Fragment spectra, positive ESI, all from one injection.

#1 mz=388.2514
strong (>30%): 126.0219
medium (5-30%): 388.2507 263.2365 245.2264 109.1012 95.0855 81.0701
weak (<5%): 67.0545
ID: Likely the lipid FA 18:2 amide of taurine (C20H37NO4S, [M+H]+). It comes off at 376 s.
Peak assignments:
67.0545 = C5H7+
81.0701 = C6H9+
95.0855 = C7H11+
109.1012 = C8H13+
126.0219 = C2H8NO3S+
245.2264 = C18H29+
263.2365 = C18H31O+
388.2507 = C20H38NO4S+ (precursor)

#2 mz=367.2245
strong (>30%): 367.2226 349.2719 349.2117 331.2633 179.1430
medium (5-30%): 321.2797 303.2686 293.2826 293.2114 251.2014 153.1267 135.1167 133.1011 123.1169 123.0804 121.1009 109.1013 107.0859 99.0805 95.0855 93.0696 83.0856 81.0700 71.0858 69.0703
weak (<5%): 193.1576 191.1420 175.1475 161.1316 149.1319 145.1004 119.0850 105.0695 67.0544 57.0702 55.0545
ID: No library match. No confident formula. Small ions: 135.1167 C10H15+, 133.1011 C10H13+, 123.1169 C9H15+, 123.0804 C8H11O+, 121.1009 C9H13+, 109.1013 C8H13+, 107.0859 C8H11+, 99.0805 C6H11O+, 95.0855 C7H11+, 93.0696 C7H9+, 83.0856 C6H11+, 81.0700 C6H9+, 71.0858 C5H11+, 69.0703 C5H9+. It comes off at 379 s.

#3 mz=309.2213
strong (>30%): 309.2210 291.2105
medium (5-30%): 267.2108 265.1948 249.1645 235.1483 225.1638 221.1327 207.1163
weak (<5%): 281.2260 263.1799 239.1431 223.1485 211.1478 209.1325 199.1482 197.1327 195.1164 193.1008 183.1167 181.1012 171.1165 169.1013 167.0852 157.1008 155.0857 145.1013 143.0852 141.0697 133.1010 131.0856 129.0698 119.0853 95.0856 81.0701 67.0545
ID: Tentative composition C22H29O+. A better scan would help confirm this. It comes off at 382 s.
Peak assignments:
67.0545 = C5H7+
81.0701 = C6H9+
95.0856 = C7H11+
119.0853 = C9H11+
129.0698 = C10H9+
131.0856 = C10H11+
133.1010 = C10H13+
141.0697 = C11H9+
143.0852 = C11H11+
145.1013 = C11H13+
155.0857 = C12H11+
157.1008 = C12H13+
167.0852 = C13H11+
169.1013 = C13H13+
171.1165 = C13H15+
181.1012 = C14H13+
183.1167 = C14H15+
193.1008 = C15H13+
195.1164 = C15H15+
197.1327 = C15H17+
199.1482 = C15H19+
207.1163 = C16H15+
209.1325 = C16H17+
211.1478 = C16H19+ (C6H10O lost)
221.1327 = C17H17+ (C5H12O lost)
223.1485 = C17H19+ (C5H10O lost)
225.1638 = C17H21+ (C5H8O lost)
235.1483 = C18H19+ (C4H10O lost)
239.1431 = C17H19O+ (C5H10 lost)
249.1645 = C19H21+ (C3H8O lost)
263.1799 = C20H23+ (C2H6O lost)
265.1948 = C20H25+ (C2H4O lost)
267.2108 = C20H27+ (C2H2O lost)
281.2260 = C21H29+ (CO lost)
291.2105 = C22H27+ (H2O lost)
309.2210 = C22H29O+ (precursor)

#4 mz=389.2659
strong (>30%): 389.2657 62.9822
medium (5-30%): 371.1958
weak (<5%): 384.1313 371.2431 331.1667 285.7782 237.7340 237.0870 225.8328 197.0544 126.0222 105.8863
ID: Composition C22H38NaO4+; not identified further. This ion alone may not settle the call. It comes off at 384 s.

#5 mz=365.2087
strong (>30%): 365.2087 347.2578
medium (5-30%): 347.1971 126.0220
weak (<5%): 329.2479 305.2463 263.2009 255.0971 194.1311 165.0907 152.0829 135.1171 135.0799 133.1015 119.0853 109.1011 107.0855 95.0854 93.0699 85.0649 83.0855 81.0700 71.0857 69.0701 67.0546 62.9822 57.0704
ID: Tentative composition C22H30NaO3+. A better scan would help confirm this. It comes off at 384 s.

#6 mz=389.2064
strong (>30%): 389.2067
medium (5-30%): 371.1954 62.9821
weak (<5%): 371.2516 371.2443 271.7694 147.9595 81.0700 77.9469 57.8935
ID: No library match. No confident formula. Precursor loses H2O to 371.1954. Small ions: 81.0700 C6H9+. It comes off at 385 s.

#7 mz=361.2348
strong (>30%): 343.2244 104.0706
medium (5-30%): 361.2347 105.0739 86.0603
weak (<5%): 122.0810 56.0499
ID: Composition C20H34NaO4+; not identified further. A better scan would help confirm this. It comes off at 387 s.
Peak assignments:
343.2244 = C20H32NaO3+ (H2O lost)
361.2347 = C20H34NaO4+ (precursor)

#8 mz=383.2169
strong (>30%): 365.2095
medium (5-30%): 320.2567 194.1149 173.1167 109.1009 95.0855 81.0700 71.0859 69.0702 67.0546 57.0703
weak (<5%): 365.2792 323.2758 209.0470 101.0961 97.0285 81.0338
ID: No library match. No confident formula. Small ions: 173.1167 C9H17O3+, 109.1009 C8H13+, 95.0855 C7H11+, 81.0700 C6H9+, 71.0859 C5H11+, 69.0702 C5H9+, 67.0546 C5H7+, 57.0703 C4H9+. It comes off at 387 s.

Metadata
Source given for the study: environmental samples
Acquired on: Q Exactive
Preparation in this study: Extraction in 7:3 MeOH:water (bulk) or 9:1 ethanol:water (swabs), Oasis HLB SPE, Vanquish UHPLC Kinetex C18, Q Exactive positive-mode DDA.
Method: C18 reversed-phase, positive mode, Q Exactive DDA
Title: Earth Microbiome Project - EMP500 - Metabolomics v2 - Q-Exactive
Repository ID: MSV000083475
